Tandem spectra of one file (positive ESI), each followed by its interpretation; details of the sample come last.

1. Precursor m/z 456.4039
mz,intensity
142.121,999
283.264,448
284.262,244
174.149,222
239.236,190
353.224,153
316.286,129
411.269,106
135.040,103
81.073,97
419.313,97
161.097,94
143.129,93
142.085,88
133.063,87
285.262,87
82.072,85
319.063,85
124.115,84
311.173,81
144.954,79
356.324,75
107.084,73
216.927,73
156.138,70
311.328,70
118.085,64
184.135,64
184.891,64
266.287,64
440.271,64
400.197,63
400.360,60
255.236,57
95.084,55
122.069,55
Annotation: Tentative composition C27H54NO4+. Eluted at 613 s.

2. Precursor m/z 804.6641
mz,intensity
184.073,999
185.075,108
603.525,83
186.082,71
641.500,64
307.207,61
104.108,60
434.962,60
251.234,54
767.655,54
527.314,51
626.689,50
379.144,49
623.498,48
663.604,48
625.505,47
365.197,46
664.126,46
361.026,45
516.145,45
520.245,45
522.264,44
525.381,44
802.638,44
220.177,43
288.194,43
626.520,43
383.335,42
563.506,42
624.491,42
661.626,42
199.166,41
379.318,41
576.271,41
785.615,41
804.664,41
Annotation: Tentative composition C45H92N2O7P+. What was isolated is the M+1 isotope of that ion. Eluted at 568 s.

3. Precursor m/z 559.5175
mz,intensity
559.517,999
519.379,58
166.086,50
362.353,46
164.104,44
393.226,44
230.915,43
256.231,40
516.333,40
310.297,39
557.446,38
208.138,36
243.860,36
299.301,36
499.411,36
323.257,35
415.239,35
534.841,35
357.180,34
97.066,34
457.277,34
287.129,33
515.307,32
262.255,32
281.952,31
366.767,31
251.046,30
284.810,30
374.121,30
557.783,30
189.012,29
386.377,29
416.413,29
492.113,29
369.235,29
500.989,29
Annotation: Tentative composition C34H68N2NaO2+. This ion alone may not settle the call. Eluted at 627 s.

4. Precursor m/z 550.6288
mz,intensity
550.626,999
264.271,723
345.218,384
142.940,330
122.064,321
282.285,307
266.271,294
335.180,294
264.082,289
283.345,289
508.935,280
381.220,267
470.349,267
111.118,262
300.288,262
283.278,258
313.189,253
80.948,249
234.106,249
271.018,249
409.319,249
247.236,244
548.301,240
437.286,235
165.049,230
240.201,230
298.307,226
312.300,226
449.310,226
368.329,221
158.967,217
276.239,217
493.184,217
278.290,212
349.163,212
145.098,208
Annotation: Tentative composition C38H80N+. Some main peaks are unassigned, so the spectrum may be mixed. Eluted at 586 s.

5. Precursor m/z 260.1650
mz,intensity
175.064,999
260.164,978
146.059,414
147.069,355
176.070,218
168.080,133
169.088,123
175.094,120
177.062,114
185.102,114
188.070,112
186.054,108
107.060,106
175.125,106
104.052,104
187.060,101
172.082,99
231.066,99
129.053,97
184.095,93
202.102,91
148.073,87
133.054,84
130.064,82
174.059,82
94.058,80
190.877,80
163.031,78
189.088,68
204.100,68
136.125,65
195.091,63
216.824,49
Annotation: Tentatively 2-heptyl-3-hydroxy-4(1H)-Quinolone, CCCCCCCc1nc2ccccc2c(O)c1O (C16H21NO2, [M+H]+). Class: Quinolines and derivatives. Eluted at 579 s.
Possible structures for C16H21NO2 [M+H]+ (probability): 0.52 2-heptyl-3-hydroxy-4(1H)-Quinolone, CCCCCCCc1nc2ccccc2c(O)c1O; 0.48 not listed

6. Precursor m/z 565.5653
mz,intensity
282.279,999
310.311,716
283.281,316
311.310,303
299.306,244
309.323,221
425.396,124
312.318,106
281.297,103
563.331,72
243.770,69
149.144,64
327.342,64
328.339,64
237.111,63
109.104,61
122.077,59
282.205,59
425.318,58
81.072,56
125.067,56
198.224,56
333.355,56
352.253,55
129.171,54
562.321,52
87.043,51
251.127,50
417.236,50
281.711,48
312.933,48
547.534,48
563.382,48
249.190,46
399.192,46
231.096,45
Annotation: Tentatively N-[2-(hexadecanoylamino)ethyl]octadecanamide, CCCCCCCCCCCCCCCCCC(=O)NCCNC(=O)CCCCCCCCCCCCCCC or a related isomer (C36H72N2O2, [M+H]+). A better scan would help confirm this. Eluted at 608 s.
Possible structures for C36H72N2O2 [M+H]+ (probability): 0.69 N-[2-(hexadecanoylamino)ethyl]octadecanamide, CCCCCCCCCCCCCCCCCC(=O)NCCNC(=O)CCCCCCCCCCCCCCC; 0.31 not listed

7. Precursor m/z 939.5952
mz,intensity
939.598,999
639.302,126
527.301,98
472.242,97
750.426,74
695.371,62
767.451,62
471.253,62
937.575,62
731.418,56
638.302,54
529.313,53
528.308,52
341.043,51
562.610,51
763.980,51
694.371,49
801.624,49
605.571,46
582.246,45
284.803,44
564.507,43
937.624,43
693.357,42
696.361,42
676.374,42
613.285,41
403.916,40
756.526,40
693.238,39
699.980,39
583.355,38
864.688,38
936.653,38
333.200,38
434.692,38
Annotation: Tentative composition C56H84NaO10+. This ion alone may not settle the call. Eluted at 606 s.

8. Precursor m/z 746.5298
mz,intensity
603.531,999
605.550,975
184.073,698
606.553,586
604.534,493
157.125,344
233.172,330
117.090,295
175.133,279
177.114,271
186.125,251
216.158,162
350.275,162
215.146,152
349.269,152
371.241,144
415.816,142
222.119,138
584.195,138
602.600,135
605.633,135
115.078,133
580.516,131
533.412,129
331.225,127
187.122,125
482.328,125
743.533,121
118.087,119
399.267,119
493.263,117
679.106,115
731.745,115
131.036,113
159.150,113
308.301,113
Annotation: By mass alone: 159.150 C8H19N2O+, 118.087 C5H12NO2+. Eluted at 581 s.

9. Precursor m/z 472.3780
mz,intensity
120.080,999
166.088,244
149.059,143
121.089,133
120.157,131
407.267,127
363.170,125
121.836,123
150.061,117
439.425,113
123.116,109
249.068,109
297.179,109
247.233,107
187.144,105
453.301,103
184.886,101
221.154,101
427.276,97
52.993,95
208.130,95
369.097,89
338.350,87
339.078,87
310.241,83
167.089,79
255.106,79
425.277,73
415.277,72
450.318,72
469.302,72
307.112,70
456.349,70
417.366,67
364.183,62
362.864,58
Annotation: Ion formula C30H50NO3+; adduct and structure open. Eluted at 596 s.

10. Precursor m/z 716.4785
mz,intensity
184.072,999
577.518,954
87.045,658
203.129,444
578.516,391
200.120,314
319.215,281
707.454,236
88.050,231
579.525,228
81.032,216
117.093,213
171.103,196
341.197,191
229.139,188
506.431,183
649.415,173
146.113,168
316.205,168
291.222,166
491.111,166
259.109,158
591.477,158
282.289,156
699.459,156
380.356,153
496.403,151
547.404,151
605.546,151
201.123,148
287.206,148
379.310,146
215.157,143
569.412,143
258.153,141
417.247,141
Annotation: By mass alone: 87.045 C4H7O2+. Eluted at 600 s.

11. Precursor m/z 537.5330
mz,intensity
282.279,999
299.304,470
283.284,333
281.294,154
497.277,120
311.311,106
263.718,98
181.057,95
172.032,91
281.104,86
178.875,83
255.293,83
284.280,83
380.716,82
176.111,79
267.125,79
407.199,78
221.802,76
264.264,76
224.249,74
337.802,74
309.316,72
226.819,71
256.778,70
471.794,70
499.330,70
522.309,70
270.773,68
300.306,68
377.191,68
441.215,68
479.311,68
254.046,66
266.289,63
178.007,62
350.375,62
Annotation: Tentative composition C34H69N2O2+. A better scan would help confirm this. Eluted at 619 s.
Possible structures for C34H68N2O2 [M+H]+ (probability): 0.21 N-[2-(hexadecanoylamino)ethyl]hexadecanamide, CCCCCCCCCCCCCCCC(=O)NCCNC(=O)CCCCCCCCCCCCCCC; 0.03 2-hexyl-N-[2-(2-hexyldecanoylamino)ethyl]decanamide, CCCCCCCCC(CCCCCC)C(=O)NCCNC(=O)C(CCCCCC)CCCCCCCC; 0.76 not listed

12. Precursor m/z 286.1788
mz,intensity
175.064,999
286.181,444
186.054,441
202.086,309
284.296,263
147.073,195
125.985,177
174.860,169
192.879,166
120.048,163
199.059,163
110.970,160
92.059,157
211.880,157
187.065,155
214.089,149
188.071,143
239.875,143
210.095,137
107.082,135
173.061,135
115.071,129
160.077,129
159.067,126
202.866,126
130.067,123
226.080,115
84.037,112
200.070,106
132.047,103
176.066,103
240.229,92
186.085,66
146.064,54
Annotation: Tentative composition C18H24NO2+. Some main peaks are unassigned, so the spectrum may be mixed. Eluted at 601 s.

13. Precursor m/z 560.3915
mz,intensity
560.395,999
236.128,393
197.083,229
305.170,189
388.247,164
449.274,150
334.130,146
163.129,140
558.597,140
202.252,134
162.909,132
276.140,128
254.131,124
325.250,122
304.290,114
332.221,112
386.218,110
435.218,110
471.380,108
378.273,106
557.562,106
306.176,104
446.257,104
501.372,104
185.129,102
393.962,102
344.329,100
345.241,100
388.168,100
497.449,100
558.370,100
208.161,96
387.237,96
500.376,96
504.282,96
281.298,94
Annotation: Tentative composition C31H55NNaO6+. A better scan would help confirm this. Eluted at 582 s.

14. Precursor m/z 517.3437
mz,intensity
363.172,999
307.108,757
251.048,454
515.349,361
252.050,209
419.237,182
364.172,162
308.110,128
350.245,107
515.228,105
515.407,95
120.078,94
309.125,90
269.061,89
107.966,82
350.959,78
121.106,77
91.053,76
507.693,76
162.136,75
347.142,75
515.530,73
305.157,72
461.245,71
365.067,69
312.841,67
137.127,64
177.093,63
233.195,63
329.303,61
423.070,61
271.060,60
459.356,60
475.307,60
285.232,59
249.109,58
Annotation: Likely formula C31H49O4P ([M+H]+, ion C31H50O4P+). Class: Organic phosphoric acids and derivatives. A better scan would help confirm this. Eluted at 622 s.
Possible structures for C31H49O4P [M+H]+ (probability): 0.13 CC(C)OP(=O)(Oc1ccc(C(C)(C)C)cc1C(C)(C)C)Oc1ccc(C(C)(C)C)cc1C(C)(C)C (in silico); 0.06 CCCOP(=O)(Oc1ccc(C(C)(C)C)cc1C(C)(C)C)Oc1ccc(C(C)(C)C)cc1C(C)(C)C (in silico); 0.81 not listed

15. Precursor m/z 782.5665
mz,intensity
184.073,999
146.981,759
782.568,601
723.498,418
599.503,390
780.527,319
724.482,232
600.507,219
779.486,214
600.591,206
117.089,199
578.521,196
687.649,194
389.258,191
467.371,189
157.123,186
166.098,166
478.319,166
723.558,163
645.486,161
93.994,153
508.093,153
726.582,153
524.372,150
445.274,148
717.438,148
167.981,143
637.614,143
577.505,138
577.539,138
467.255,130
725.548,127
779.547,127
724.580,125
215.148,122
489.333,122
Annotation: Tentative composition C42H82NNaO8P+. Class: Glycerophospholipids. Eluted at 604 s.

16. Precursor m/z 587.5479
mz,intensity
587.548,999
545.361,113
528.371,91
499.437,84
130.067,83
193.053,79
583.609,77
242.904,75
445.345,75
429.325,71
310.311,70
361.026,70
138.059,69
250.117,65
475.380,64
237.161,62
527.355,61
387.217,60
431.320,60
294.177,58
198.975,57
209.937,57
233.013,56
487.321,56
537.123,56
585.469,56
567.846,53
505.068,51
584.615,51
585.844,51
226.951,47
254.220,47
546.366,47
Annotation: Tentative composition C36H72N2NaO2+. This ion alone may not settle the call. Eluted at 613 s.

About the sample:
Instrument: maXis
Run type: blank
Title: CF Strains ASM Media
Keywords: Cystic Fibrosis, isolates, pathogen
